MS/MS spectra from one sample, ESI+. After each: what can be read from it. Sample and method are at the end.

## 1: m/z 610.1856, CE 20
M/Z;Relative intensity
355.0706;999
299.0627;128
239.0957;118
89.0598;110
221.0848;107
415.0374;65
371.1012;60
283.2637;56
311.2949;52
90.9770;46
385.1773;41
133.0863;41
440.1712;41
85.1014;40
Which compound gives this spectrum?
Likely siloxane background ion.

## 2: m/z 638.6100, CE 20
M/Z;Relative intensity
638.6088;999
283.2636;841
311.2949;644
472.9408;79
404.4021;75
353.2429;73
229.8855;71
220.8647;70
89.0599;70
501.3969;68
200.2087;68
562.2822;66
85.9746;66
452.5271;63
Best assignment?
Best ion formula, uncertain: C40H80NO4+. A better scan would help confirm this.
Peak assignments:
  283.2636: C18H35O2+
  311.2949: C20H39O2+
  638.6088: C40H80NO4+ (precursor)

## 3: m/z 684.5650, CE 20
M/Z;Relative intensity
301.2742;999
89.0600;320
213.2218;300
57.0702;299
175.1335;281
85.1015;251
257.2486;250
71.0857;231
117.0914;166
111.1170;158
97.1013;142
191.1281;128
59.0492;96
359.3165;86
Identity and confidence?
C36H78NO10+; most likely C36H74O10 as [M+NH4]+. No structure assigned.
Structure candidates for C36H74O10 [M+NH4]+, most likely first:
  CCCCCCCCCCCCOCCOCCOCCOC(C)COC(C)COC(C)COC(C)COC(C)COC(C)CO 10%
  CCCCCCCCCCCCOCCOCCOCCOCC(C)OCC(C)OCC(C)OCC(C)OCC(C)OCC(C)O (in silico) 3%
  other 87%
Peak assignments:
  57.0702: C4H9+
  59.0492: C3H7O+
  71.0857: C5H11+
  85.1015: C6H13+
  97.1013: C7H13+
  111.1170: C8H15+
  117.0914: C6H13O2+
  175.1335: C9H19O3+
  191.1281: C9H19O4+
  213.2218: C14H29O+
  257.2486: C16H33O2+
  301.2742: C18H37O3+
  359.3165: C21H43O4+

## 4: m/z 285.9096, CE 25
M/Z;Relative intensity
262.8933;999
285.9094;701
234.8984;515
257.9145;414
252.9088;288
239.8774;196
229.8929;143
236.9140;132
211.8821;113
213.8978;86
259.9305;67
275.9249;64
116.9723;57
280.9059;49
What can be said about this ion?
Likely inorganic or metal-containing ion.

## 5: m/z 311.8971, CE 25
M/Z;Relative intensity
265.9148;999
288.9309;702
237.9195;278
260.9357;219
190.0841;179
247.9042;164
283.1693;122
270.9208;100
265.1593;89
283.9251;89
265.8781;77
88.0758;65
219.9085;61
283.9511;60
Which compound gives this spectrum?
Likely inorganic or metal-containing ion.

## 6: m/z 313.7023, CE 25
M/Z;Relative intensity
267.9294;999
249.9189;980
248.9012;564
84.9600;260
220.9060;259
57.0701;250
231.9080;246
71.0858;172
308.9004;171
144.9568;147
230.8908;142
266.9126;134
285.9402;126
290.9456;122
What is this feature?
Likely inorganic or metal-containing ion.

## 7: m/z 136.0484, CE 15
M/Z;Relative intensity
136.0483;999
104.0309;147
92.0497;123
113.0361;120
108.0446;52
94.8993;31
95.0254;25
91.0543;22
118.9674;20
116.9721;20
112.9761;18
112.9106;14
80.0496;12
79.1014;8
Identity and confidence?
Not annotated.

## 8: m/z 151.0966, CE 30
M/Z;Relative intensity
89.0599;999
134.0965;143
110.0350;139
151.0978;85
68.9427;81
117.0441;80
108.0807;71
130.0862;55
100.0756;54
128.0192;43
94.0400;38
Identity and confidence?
C6H15O4+; most likely C6H14O4 as [M+H]+. No structure assigned. Likely class: Organooxygen compounds. A better scan would help confirm this.
Structure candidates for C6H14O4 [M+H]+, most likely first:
  Triethylene glycol, OCCOCCOCCO 31%
  other 69%
Peak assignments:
  89.0599: C4H9O2+ loss of C2H6O2
  151.0978: C6H15O4+ (precursor)

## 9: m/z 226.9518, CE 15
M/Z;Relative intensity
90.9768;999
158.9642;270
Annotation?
Likely salt cluster ion: C3H3O6Na4+.

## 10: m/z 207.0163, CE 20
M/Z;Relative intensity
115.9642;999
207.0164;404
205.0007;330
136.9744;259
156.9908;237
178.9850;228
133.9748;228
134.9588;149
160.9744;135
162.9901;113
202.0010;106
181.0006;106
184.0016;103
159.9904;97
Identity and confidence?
Likely inorganic or metal-containing ion.

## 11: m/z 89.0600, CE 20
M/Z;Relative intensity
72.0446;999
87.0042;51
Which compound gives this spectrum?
Best ion formula, uncertain: C4H9O2+. May be an in-source fragment. Some main peaks are unassigned, so the spectrum may be mixed.

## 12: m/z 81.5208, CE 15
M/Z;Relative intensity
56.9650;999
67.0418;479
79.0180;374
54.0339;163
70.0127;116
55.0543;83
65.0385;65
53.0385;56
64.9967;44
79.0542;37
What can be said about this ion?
Unknown.

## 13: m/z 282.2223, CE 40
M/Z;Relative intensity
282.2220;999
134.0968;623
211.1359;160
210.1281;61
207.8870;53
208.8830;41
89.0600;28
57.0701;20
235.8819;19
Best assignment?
Tentative formulas, best first: C20H28N+ (48% of fragment height). Top candidate: [M+H]+ of C20H27N. If C20H28N+: assigned ions: 210.1281 C15H16N+, 134.0968 C9H12N+.

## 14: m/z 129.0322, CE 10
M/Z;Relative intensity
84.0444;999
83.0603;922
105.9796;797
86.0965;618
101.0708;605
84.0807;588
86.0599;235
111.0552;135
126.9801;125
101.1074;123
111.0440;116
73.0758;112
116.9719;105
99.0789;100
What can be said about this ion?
No confident match or formula.

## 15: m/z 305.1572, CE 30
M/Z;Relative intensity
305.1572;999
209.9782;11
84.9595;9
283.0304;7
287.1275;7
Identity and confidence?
Ion formula C12H26NaO7+; adduct and structure open. This ion alone may not settle the call.

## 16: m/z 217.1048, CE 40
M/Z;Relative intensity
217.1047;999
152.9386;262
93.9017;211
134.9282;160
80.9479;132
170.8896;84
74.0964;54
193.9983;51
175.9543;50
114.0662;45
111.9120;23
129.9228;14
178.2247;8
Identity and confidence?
Likely inorganic or metal-containing ion.

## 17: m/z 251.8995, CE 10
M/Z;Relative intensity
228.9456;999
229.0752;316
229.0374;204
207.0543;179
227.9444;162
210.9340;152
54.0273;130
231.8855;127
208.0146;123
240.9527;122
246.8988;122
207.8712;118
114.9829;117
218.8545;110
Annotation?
Likely inorganic or metal-containing ion.

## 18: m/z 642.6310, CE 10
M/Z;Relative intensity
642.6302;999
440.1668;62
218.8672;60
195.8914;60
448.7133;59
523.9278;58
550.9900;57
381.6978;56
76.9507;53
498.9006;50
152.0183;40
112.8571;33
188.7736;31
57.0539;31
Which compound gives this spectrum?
Likely inorganic or metal-containing ion.

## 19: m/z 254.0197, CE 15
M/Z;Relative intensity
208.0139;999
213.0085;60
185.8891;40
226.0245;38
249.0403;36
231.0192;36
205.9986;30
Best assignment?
Tentative formulas, best first: C5H14KNO6P+ (53% of fragment height). Precursor loses CH2O2 to 208.0139.

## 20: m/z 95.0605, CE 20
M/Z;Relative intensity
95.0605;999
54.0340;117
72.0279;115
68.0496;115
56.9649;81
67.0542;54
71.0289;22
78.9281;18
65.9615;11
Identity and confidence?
Best ion formula, uncertain: C5H7N2+. This spectrum alone may not be enough to confirm it.

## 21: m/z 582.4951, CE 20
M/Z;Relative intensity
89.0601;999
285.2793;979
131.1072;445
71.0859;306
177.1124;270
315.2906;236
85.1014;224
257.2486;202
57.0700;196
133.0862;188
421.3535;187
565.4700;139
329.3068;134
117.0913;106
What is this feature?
C31H68NO8+; most likely C31H64O8 as [M+NH4]+. No structure assigned.
Structure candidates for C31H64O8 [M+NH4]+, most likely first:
  CCCCCCCCCCCCCCCCCOCCOCCOCCOCCOCCOCCOCCO 29%
  CCCCCCCCCCCCOCCOCCOCCOCCOCCOCCOCCOCCCCC 3%
  other 68%
Peak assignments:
  57.0700: C4H9+
  71.0859: C5H11+
  85.1014: C6H13+
  117.0913: C6H13O2+
  131.1072: C7H15O2+
  257.2486: C16H33O2+
  285.2793: C18H37O2+
  315.2906: C19H39O3+
  421.3535: C23H49O6+ loss of C8H19NO2
  565.4700: C31H65O8+ loss of NH3

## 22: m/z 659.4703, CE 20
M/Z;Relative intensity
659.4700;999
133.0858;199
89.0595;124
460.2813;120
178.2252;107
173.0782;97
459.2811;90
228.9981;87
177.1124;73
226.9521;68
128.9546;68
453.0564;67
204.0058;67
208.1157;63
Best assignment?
Low-mass fragments fit 133.0858 C6H13O3+, 89.0595 C4H9O2+. Commonly read as 133.0858 (polyethylene glycol unit), 89.0595 (polyethylene glycol unit), though other structures fit.

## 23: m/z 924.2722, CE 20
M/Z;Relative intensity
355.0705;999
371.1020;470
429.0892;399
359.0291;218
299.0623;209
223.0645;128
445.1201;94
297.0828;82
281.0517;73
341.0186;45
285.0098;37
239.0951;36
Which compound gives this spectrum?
Likely siloxane background ion.

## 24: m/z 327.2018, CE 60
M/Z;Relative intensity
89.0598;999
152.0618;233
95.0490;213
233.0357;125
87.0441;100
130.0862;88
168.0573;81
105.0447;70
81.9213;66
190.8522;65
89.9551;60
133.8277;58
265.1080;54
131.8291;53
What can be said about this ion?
Likely heptaethylene glycol, OCCOCCOCCOCCOCCOCCOCCO (C14H30O8, [M+H]+). Likely class: Organooxygen compounds.
Structure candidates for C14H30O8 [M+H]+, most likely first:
  heptaethylene glycol, OCCOCCOCCOCCOCCOCCOCCO 87%
  other 13%
Peak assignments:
  87.0441: C4H7O2+
  89.0598: C4H9O2+ (piece *CCOCCO)
  95.0490: C6H7O+

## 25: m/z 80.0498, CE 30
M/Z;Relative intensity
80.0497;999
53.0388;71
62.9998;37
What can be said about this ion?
Best ion formula, uncertain: C5H6N+.
Peak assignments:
  53.0388: C4H5+ loss of HCN
  80.0497: C5H6N+ (precursor)

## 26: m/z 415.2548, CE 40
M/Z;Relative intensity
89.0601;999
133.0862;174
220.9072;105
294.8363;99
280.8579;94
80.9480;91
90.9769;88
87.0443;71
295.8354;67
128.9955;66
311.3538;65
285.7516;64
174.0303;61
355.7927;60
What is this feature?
[M+H]+ of C18H38O10; a weak lead is Nonaethylene glycol, OCCOCCOCCOCCOCCOCCOCCOCCOCCO or something close to it. This ion alone may not settle the call.
Peak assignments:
  87.0443: C4H7O2+
  89.0601: C4H9O2+
  133.0862: C6H13O3+

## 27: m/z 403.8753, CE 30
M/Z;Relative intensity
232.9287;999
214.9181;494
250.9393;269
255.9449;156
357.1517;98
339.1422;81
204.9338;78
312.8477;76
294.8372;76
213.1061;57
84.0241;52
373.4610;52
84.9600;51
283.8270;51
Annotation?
Likely inorganic or metal-containing ion.

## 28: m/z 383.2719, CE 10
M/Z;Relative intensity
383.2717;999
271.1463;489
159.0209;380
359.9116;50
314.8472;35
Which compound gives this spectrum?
Best ion formula, uncertain: C22H40O3P+. Likely class: Benzene and substituted derivatives.
Structure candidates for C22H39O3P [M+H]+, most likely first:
  dioctoxyphosphorylbenzene, CCCCCCCCOP(=O)(OCCCCCCCC)c1ccccc1 24%
  bis(6-methylheptoxy)phosphorylbenzene, CC(C)CCCCCOP(=O)(OCCCCCC(C)C)c1ccccc1 5%
  bis(6-methylheptyl) phenyl phosphite, CC(C)CCCCCOP(OCCCCCC(C)C)Oc1ccccc1 4%
  bis(2-ethylhexyl) phenyl phosphite, CCCCC(CC)COP(OCC(CC)CCCC)Oc1ccccc1 3%
  other 64%
Peak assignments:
  159.0209: C6H8O3P+
  271.1463: C14H24O3P+ loss of C8H16
  383.2717: C22H40O3P+ (precursor)

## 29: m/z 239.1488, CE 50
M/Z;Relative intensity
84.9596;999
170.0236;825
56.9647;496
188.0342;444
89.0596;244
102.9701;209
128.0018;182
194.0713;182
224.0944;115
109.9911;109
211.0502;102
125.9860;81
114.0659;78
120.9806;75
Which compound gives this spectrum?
Low-mass fragments fit 114.0659 C4H8N3O+, 89.0596 C4H9O2+. Commonly read as 89.0596 (polyethylene glycol unit), though other structures fit.

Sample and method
Study organism: Homo sapiens
Study: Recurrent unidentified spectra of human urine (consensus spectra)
